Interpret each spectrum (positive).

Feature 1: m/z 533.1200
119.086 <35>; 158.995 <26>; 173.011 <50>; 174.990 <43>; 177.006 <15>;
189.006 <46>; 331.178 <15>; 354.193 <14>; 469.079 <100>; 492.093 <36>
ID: Fragments with one fitting formula: 119.086 C9H11+. Elutes at 8.3 min.

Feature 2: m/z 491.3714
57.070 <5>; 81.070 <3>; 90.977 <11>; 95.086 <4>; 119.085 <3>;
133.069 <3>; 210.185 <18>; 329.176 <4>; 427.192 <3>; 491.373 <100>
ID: Fragments with one fitting formula: 119.085 C9H11+, 95.086 C7H11+, 81.070 C6H9+, 57.070 C4H9+. Elutes at 8.3 min.

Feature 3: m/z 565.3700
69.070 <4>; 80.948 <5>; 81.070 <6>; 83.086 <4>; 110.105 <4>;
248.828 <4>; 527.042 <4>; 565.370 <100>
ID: Tentative composition C30H54NaO8+. This ion alone may not settle the call. Elutes at 8.3 min.

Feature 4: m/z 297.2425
57.070 <69> C4H9+; 69.070 <97> C5H9+; 81.070 <80> C6H9+; 83.086 <54> C6H11+; 95.086 <85> C7H11+;
97.101 <73> C7H13+; 109.101 <52> C8H13+; 232.928 <65>; 256.264 <100>; 279.233 <53> C18H31O2+
ID: The ion is C18H33O3+. Estimated probability 1.00. Elutes at 8.3 min.

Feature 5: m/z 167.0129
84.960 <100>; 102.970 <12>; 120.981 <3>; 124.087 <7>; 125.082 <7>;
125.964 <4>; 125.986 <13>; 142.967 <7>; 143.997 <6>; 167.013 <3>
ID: Reads as inorganic or metal-containing ion. Estimated probability 0.80. Elutes at 8.3 min.

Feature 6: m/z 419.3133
81.070 <11> C6H9+; 83.086 <5> C6H11+; 95.086 <6> C7H11+; 105.070 <3> C8H9+; 107.085 <4> C8H11+;
109.101 <4> C8H13+; 121.102 <4> C9H13+; 133.101 <4> C10H13+; 401.344 <6>; 419.313 <100> C24H44NaO4+ precursor
ID: C24H44NaO4+; most likely C24H44O4 as [M+Na]+. No structure assigned. A better scan would help confirm this. Estimated probability 0.82. Elutes at 8.2 min.

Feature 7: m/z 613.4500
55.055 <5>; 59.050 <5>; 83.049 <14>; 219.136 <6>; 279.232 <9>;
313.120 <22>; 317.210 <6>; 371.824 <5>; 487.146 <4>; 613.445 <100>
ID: Fragments with one fitting formula: 83.049 C5H7O+, 59.050 C3H7O+, 55.055 C4H7+. Elutes at 8.3 min.

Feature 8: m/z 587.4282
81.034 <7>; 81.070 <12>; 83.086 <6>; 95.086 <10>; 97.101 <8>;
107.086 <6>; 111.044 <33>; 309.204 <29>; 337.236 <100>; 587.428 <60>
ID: Fragments with one fitting formula: 111.044 C6H7O2+, 107.086 C8H11+, 97.101 C7H13+, 95.086 C7H11+, 83.086 C6H11+, 81.070 C6H9+, 81.034 C5H5O+. Elutes at 8.3 min.

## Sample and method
Species: Mus musculus
MS platform: Q Exactive
Health: healthy
Strain: C57BL/6N
Material: serum
Treatment: control (no sleep deprivation)
Extract: methanol-water (4:1)
Method: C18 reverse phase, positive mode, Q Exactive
Title: ONR Primary - plasma
